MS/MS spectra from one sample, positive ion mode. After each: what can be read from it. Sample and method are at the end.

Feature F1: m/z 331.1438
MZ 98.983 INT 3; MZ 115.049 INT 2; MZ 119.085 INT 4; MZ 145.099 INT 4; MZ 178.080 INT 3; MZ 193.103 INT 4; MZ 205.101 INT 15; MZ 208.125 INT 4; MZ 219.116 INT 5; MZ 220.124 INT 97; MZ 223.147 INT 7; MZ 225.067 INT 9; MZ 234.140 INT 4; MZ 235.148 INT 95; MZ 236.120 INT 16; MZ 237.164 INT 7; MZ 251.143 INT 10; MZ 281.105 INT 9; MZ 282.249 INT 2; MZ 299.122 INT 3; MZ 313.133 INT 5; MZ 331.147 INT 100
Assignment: Formula candidates: C18H20FN2O3+ (84% of fragment height). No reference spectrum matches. It comes off at 2.4 min.

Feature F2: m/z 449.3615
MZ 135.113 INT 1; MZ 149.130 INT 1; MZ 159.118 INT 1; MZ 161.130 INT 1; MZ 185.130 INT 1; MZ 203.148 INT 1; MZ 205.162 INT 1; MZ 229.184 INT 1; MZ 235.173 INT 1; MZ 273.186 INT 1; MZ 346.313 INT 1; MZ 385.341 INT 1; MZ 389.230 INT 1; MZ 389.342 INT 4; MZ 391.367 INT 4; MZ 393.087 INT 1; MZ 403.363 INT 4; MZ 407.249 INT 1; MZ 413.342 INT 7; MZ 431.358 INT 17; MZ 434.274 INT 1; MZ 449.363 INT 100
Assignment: Best ion formula, uncertain: C28H49O4+. A better scan would help confirm this. It comes off at 2.4 min.

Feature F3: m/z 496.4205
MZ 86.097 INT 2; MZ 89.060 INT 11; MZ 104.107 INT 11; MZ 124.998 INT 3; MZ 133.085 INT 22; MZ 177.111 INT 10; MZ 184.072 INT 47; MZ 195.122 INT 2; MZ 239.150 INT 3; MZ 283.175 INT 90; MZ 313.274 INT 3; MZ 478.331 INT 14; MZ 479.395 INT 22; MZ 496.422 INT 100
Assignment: By mass alone: 104.107 C5H14NO+, 89.060 C4H9O2+. No formula scored well. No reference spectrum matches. It comes off at 2.4 min.

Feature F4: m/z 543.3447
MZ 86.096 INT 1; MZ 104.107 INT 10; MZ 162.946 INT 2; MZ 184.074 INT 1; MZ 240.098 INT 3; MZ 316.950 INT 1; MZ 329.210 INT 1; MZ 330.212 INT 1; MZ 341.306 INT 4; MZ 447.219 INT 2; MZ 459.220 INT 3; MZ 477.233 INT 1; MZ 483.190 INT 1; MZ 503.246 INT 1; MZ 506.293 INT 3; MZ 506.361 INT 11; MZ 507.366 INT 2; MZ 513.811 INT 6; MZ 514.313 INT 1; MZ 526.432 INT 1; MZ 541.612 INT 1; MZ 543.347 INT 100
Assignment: By mass alone: 104.107 C5H14NO+, 86.096 C5H12N+. Possible markers: 104.107 (choline). No formula scored well. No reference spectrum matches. It comes off at 2.4 min.

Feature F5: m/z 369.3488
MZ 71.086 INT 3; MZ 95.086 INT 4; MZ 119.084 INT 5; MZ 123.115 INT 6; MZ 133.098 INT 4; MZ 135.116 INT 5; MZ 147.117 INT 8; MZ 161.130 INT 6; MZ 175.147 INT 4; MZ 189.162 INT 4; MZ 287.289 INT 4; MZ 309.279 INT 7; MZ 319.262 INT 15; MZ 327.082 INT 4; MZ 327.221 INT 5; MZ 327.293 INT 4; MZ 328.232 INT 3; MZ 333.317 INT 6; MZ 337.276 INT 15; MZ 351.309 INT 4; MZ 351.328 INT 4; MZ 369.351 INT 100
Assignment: By mass alone: 147.117 C11H15+, 95.086 C7H11+, 71.086 C5H11+. No formula scored well. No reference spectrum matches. It comes off at 2.4 min.

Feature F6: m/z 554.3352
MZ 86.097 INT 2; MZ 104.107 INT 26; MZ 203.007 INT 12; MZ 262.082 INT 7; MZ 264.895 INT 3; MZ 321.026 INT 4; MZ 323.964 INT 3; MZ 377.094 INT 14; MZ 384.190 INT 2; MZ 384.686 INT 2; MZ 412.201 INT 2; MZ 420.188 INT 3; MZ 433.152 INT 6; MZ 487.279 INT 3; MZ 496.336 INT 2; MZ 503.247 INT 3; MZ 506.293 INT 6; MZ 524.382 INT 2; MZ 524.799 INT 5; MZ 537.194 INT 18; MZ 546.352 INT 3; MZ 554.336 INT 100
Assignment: By mass alone: 104.107 C5H14NO+, 86.097 C5H12N+. Possible markers: 104.107 (choline). No formula scored well. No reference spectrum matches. It comes off at 2.4 min.

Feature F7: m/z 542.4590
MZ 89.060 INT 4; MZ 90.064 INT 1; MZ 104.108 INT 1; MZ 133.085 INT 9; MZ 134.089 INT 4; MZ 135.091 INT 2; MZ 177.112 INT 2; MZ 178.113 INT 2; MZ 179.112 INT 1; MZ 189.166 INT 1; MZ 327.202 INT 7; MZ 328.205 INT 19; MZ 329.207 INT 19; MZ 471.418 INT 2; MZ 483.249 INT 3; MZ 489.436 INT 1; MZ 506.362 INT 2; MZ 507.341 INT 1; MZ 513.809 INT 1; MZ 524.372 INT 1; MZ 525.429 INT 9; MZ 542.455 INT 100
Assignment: Neutral losses: NH3 to 525.429. By mass alone: 89.060 C4H9O2+. Possible markers: 89.060 (polyethylene glycol unit). No formula scored well. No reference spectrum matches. It comes off at 2.5 min.

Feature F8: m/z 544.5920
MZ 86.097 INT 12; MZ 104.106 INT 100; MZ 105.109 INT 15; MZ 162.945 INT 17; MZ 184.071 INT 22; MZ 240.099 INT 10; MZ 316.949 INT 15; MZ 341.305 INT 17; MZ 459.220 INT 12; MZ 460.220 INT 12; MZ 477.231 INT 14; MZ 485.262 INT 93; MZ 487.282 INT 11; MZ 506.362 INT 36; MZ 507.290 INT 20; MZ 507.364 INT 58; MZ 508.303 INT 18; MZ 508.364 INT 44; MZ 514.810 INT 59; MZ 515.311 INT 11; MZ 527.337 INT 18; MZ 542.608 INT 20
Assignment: By mass alone: 104.106 C5H14NO+, 86.097 C5H12N+. Possible markers: 104.106 (choline). No formula scored well. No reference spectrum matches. It comes off at 2.5 min.

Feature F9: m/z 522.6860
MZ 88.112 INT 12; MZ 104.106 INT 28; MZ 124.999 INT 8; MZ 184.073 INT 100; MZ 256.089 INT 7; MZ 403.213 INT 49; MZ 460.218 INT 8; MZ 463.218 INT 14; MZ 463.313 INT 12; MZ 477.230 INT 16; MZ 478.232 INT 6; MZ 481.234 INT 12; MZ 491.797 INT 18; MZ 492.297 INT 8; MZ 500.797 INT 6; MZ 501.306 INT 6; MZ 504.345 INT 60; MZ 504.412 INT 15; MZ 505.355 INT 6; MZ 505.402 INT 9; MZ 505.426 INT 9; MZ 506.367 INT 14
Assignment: By mass alone: 104.106 C5H14NO+, 88.112 C5H14N+. Possible markers: 104.106 (choline). No formula scored well. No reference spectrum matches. It comes off at 2.5 min.

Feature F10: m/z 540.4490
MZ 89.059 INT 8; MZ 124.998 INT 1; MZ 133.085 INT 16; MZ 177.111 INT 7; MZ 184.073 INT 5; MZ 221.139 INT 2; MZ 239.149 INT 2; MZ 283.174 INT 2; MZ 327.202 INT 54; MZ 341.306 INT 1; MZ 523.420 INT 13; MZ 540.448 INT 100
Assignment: Likely formula C28H58O8 ([M+NH4]+, ion C28H62NO8+). It comes off at 2.5 min.
Structure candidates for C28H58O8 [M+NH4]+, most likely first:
  0.26 CCCCCCCCCCCCCCOCCOCCOCCOCCOCCOCCOCCO
  0.06 CCCCCCCCCCCCC(C)OCCOCCOCCOCCOCCOCCOCCO (in silico)
  0.68 something else
Peaks:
  283.174: C12H27O7+
  327.202: C14H31O8+
  523.420: C28H59O8+ loss of NH3
  540.448: precursor

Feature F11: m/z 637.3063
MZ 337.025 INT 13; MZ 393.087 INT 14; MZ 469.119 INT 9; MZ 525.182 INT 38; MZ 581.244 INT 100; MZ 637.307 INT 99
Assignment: Best ion formula, uncertain: C33H51O8P2+. This ion alone may not settle the call. It comes off at 2.6 min.
Peaks:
  393.087: C15H23O8P2+
  469.119: C21H27O8P2+ loss of C12H24
  525.182: C25H35O8P2+ loss of C8H16
  581.244: C29H43O8P2+ loss of C4H8
  637.307: precursor

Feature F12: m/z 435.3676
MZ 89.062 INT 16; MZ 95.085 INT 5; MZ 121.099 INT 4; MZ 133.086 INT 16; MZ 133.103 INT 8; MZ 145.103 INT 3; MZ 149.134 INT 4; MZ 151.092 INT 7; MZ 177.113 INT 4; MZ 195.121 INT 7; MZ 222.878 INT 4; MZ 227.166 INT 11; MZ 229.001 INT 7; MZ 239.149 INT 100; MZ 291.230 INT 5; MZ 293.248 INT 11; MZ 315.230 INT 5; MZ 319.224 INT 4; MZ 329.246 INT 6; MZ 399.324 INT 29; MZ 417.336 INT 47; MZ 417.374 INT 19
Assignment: Best ion formula, uncertain: C24H51O6+. It comes off at 2.6 min.

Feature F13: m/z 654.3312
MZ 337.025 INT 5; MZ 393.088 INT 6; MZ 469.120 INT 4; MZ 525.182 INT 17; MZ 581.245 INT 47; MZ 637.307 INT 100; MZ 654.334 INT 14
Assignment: [M+NH4]+ of C33H50O8P2; best candidate, uncertain: CC(C)(C)c1ccc(OP2(=O)OCC3(CO2)COP(=O)(Oc2ccc(C(C)(C)C)cc2C(C)(C)C)OC3)c(C(C)(C)C)c1. It comes off at 2.6 min.
Structure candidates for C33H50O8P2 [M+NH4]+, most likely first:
  0.63 CC(C)(C)c1ccc(OP2(=O)OCC3(CO2)COP(=O)(Oc2ccc(C(C)(C)C)cc2C(C)(C)C)OC3)c(C(C)(C)C)c1
  0.37 something else
Peaks:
  525.182: C25H35O8P2+ loss of C8H19N
  581.245: C29H43O8P2+ loss of C4H11N
  637.307: C33H51O8P2+ loss of NH3
  654.334: precursor

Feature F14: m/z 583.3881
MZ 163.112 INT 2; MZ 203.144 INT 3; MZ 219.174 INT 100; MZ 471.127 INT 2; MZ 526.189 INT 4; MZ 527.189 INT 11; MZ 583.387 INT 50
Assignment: Formula candidates: C38H51N2O3+ (51% of fragment height). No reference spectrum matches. It comes off at 2.7 min.

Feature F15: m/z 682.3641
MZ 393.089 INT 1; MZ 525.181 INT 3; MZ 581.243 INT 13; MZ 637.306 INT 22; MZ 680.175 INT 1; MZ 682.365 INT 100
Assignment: Neutral losses: C2H7N to 637.306. Formula candidates: C31H56NO15+ (93% of fragment height). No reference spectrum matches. It comes off at 2.7 min.

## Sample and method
Run type: pooled QC
Data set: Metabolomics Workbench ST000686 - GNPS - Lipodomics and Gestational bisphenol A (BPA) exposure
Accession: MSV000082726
